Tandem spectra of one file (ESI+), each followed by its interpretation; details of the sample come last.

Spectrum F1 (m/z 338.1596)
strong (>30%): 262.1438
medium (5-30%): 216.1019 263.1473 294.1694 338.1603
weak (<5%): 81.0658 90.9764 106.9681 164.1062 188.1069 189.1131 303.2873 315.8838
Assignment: Best ion formula, uncertain: C17H24NO6+. RT = 101 s.
Peak assignments: m/z 338.1603 precursor; m/z 294.1694 C16H24NO4+ (loss of CO2); m/z 262.1438 C15H20NO3+ (loss of C2H4O3); m/z 216.1019 C13H14NO2+ (loss of C4H10O4); m/z 189.1131 C9H17O4+ (loss of C8H7NO2); m/z 188.1069 C12H14NO+ (loss of C5H10O5); m/z 164.1062 C10H14NO+ (loss of C7H10O5)

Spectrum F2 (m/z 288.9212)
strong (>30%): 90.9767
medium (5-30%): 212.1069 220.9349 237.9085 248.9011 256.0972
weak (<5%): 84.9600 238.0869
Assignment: Likely inorganic or metal-containing ion. RT = 99 s

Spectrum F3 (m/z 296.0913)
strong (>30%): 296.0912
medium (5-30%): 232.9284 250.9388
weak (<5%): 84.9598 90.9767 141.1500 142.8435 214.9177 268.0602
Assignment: Likely inorganic or metal-containing ion. RT = 97 s

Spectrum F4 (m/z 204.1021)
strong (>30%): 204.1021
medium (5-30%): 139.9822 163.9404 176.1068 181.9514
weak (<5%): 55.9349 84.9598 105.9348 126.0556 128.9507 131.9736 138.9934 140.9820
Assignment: Likely inorganic or metal-containing ion. This scan alone may not settle the call. RT = 95 s

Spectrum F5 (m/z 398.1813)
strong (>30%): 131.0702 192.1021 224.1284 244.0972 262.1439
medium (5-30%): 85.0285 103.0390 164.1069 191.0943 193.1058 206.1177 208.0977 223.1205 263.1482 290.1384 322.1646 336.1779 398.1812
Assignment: Low-mass fragments fit 103.0390 C4H7O3+, 85.0285 C4H5O2+. RT = 100 s

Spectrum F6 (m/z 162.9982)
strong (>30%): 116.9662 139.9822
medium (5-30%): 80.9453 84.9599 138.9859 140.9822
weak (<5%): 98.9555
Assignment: Likely inorganic or metal-containing ion. RT = 99 s

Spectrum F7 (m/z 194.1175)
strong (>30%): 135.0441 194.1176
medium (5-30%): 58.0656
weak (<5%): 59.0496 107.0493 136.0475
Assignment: Ion C11H16NO2+, likely [M]+ of C11H16NO2; structure open. RT = 101 s.
Candidates for C11H16NO2 [M]+, with the chance of each: (4-carboxyphenyl)methyl-trimethylazanium, C[N+](C)(C)Cc1ccc(C(=O)O)cc1 0.57; (3-carboxyphenyl)methyl-trimethylazanium, C[N+](C)(C)Cc1cccc(C(=O)O)c1 0.06; other 0.37
Peak assignments: m/z 194.1176 precursor; m/z 135.0441 C8H7O2+ (loss of C3H9N); m/z 107.0493 C7H7O+ (loss of C4H9NO); m/z 59.0496 C3H7O+ (loss of C8H9NO); m/z 58.0656 C3H8N+ (loss of C8H8O2)

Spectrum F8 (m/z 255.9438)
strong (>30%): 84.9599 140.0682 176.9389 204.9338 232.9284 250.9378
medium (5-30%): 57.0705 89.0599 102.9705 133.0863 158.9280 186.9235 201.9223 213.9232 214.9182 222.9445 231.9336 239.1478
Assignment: Likely inorganic or metal-containing ion. RT = 100 s

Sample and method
MS platform: Q Exactive
Preparation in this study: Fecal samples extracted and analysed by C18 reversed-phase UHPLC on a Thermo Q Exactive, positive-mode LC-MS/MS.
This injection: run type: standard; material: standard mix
Title: ONR MouseStudy
Keywords: Sleep Disruption
